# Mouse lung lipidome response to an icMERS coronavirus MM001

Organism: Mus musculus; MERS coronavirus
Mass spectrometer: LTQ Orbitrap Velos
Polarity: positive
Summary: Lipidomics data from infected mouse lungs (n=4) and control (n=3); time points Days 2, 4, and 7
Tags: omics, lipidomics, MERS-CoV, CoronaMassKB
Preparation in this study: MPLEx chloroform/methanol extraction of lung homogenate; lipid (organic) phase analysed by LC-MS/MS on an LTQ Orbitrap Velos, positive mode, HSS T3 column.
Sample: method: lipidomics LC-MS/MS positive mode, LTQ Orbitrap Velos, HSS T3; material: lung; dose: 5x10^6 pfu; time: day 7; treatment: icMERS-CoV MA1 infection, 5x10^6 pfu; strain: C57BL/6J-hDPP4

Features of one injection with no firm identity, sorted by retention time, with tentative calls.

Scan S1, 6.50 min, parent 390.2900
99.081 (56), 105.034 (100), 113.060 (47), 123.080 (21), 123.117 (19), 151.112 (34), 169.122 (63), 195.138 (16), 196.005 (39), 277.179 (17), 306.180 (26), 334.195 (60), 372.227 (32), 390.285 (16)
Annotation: By mass alone: 123.117 C9H15+. No confident formula. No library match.

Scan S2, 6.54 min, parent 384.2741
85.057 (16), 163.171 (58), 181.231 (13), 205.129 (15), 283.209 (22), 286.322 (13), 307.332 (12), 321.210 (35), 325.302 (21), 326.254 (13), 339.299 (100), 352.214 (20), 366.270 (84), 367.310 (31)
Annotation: Tentative composition C21H38NO5+. A better scan would help confirm this.

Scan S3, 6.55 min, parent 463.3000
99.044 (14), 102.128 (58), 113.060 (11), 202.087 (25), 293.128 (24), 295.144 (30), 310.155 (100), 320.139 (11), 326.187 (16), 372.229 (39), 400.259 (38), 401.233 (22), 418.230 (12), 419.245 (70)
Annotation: By mass alone: 102.128 C6H16N+. No confident formula. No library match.

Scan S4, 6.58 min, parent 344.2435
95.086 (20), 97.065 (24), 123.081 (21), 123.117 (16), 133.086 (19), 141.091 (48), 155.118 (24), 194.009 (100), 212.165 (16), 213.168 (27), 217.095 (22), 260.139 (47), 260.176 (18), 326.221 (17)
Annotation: By mass alone: 123.117 C9H15+, 95.086 C7H11+. No confident formula. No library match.

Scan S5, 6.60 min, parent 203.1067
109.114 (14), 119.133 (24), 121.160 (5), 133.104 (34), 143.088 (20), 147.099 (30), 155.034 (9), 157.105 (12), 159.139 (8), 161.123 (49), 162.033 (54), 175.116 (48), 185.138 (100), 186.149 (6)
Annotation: Tentative composition C13H15O2+. This spectrum alone may not be enough to confirm it. Much of the strong signal is not assigned to this ion.

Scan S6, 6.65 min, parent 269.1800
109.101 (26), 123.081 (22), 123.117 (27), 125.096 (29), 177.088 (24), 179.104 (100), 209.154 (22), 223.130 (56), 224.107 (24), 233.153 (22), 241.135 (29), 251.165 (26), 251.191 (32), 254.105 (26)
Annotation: By mass alone: 123.117 C9H15+, 109.101 C8H13+. No confident formula. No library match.

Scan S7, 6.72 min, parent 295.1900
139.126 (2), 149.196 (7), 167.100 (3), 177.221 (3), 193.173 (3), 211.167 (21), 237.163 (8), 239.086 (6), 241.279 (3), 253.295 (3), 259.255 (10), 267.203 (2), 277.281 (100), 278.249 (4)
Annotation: Ion formula C17H27O4+; adduct and structure open. A better scan would help confirm this. Much of the strong signal is not assigned to this ion.

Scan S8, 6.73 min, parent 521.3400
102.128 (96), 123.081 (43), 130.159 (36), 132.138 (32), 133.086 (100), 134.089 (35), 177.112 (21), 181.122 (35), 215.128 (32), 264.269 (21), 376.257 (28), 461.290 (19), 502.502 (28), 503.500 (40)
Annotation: By mass alone: 132.138 C7H18NO+, 130.159 C8H20N+, 102.128 C6H16N+. No confident formula. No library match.

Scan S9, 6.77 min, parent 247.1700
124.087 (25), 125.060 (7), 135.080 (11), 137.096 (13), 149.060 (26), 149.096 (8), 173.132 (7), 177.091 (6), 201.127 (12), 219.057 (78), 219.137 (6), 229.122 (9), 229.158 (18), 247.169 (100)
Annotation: Tentative composition C16H23O2+.

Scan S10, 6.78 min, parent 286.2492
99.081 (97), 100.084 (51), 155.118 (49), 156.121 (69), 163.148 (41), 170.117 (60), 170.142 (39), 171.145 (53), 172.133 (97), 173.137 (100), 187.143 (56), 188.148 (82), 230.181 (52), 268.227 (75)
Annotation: By mass alone: 163.148 C12H19+. No confident formula. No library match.

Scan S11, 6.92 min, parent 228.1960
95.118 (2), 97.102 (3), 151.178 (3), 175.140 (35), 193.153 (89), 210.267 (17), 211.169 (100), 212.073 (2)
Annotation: Ion formula C13H26NO2+; adduct and structure open. A better scan would help confirm this. Much of the strong signal is not assigned to this ion.

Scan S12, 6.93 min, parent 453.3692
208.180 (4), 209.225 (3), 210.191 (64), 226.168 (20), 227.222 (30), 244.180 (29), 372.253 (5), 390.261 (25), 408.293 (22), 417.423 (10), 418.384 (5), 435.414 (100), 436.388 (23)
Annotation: Tentative composition C26H49N2O4+. A better scan would help confirm this. Much of the strong signal is not assigned to this ion.

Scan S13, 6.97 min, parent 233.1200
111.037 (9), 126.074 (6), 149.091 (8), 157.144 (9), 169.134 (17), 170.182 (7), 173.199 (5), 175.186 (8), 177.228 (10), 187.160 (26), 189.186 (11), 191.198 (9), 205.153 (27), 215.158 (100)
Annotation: By mass alone: 149.091 C5H13N2O3+. No confident formula. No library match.

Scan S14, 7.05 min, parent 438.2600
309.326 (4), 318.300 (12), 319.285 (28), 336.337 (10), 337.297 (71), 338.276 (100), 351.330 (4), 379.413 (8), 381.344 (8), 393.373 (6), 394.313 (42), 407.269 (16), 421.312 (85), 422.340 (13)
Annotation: Tentative composition C22H36N3O6+. A better scan would help confirm this. Much of the strong signal is not assigned to this ion.

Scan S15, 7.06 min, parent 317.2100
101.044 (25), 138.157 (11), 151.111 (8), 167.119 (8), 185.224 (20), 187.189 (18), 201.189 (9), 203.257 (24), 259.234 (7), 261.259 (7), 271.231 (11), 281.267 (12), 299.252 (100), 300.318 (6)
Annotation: Ion formula C20H29O3+; adduct and structure open. A better scan would help confirm this. Much of the strong signal is not assigned to this ion.

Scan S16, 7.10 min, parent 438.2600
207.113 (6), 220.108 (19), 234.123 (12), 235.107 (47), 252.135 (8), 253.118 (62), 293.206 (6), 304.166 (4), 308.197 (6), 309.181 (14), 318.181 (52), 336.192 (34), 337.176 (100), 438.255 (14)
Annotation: Ion C22H36N3O6+, likely [M+H]+ of C22H35N3O6; structure open. Class: Carboxylic acids and derivatives. Estimated probability 0.82.
Peak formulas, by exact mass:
- 207.113 = C11H15N2O2+
- 220.108 = C11H14N3O2+
- 234.123 = C12H16N3O2+
- 235.107 = C12H15N2O3+
- 252.135 = C12H18N3O3+
- 253.118 = C12H17N2O4+
- 293.206 = C13H29N2O5+
- 304.166 = C16H22N3O3+
- 308.197 = C16H26N3O3+
- 309.181 = C16H25N2O4+
- 318.181 = C17H24N3O3+
- 336.192 = C17H26N3O4+
- 337.176 = C17H25N2O5+

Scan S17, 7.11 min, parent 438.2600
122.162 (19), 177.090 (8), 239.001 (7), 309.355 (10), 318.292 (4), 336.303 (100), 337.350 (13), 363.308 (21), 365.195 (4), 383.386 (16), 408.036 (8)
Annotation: Tentative composition C22H36N3O6+. A better scan would help confirm this. Much of the strong signal is not assigned to this ion.

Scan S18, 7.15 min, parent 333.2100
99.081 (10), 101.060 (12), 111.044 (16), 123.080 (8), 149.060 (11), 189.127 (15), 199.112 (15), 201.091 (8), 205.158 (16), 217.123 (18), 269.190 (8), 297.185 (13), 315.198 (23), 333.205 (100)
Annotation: No confident formula. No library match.

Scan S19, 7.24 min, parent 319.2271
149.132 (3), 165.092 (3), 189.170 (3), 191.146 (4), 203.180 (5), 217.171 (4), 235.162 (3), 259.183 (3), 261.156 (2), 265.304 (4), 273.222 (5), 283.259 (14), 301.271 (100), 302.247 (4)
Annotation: Tentative composition C20H31O3+. Much of the strong signal is not assigned to this ion.

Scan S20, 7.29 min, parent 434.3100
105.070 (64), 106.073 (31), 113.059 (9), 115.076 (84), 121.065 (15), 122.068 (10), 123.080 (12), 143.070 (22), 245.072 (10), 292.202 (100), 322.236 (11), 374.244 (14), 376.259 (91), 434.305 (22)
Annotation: By mass alone: 105.070 C8H9+. No confident formula. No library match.

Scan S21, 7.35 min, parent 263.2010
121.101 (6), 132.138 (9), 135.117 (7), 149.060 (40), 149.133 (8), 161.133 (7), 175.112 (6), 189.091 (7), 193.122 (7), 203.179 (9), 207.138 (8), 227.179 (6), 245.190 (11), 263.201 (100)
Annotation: A weak lead: FA 17:4, C17H26O2, [M+H]+. Estimated probability 0.69.
Peak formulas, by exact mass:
- 121.101 = C9H13+
- 135.117 = C10H15+
- 149.060 = C9H9O2+
- 149.133 = C11H17+
- 161.133 = C12H17+
- 175.112 = C12H15O+ (C5H12O lost)
- 193.122 = C12H17O2+ (C5H10 lost)
- 203.179 = C15H23+ (C2H4O2 lost)
- 207.138 = C13H19O2+ (C4H8 lost)
- 227.179 = C17H23+ (2 H2O lost)
- 245.190 = C17H25O+ (H2O lost)
- 263.201 = C17H27O2+ (precursor)

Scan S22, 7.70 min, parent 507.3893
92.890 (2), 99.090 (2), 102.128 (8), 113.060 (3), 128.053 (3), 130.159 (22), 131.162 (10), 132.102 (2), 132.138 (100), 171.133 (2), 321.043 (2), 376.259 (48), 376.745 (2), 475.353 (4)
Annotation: By mass alone: 132.138 C7H18NO+, 130.159 C8H20N+, 102.128 C6H16N+. Ranked ion formulas (unconfirmed): C28H51N4O4+ (65% of fragment height). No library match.

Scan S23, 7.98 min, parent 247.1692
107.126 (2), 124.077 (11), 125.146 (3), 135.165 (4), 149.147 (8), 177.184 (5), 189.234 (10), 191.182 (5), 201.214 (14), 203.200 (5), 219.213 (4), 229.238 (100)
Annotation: Ion formula C16H23O2+; adduct and structure open. A better scan would help confirm this. Much of the strong signal is not assigned to this ion.

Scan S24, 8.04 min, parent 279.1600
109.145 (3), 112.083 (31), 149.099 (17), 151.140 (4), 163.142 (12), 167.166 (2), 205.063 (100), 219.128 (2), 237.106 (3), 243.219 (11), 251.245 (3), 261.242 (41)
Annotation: Tentative composition C16H23O4+. A better scan would help confirm this. Much of the strong signal is not assigned to this ion.

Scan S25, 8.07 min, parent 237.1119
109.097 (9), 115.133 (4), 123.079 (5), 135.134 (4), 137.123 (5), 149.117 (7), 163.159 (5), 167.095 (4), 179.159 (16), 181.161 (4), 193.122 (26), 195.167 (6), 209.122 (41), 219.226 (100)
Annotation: Ion formula C13H17O4+; adduct and structure open. A better scan would help confirm this. Much of the strong signal is not assigned to this ion.

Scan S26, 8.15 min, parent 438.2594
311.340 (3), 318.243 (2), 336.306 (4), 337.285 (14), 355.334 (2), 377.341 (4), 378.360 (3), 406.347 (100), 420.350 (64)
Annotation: Tentative composition C22H36N3O6+. A better scan would help confirm this. Much of the strong signal is not assigned to this ion.

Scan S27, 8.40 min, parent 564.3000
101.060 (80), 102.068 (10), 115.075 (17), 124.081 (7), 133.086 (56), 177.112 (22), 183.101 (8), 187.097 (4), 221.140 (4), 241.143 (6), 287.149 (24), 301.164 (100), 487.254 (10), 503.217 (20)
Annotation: Ion C26H46NO12+, likely [M+NH4]+ of C26H42O12; structure open. Class: Carboxylic acids and derivatives. Estimated probability 0.89.
Peak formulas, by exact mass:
- 101.060 = C5H9O2+
- 115.075 = C6H11O2+
- 133.086 = C6H13O3+
- 177.112 = C8H17O4+
- 183.101 = C10H15O3+
- 187.097 = C9H15O4+
- 221.140 = C10H21O5+
- 241.143 = C13H21O4+
- 287.149 = C14H23O6+
- 301.164 = C15H25O6+
- 487.254 = C24H39O10+ (C2H7NO2 lost)

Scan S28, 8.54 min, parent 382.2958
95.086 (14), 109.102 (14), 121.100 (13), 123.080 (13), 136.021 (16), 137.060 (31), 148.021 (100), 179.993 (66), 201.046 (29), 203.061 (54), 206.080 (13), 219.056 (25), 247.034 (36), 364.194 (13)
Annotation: Tentative composition C22H40NO4+.

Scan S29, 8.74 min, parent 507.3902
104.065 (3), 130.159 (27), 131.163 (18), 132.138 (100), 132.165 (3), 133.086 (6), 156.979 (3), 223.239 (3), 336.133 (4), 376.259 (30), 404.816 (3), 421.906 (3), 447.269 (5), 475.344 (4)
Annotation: By mass alone: 132.138 C7H18NO+, 130.159 C8H20N+. No confident formula. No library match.
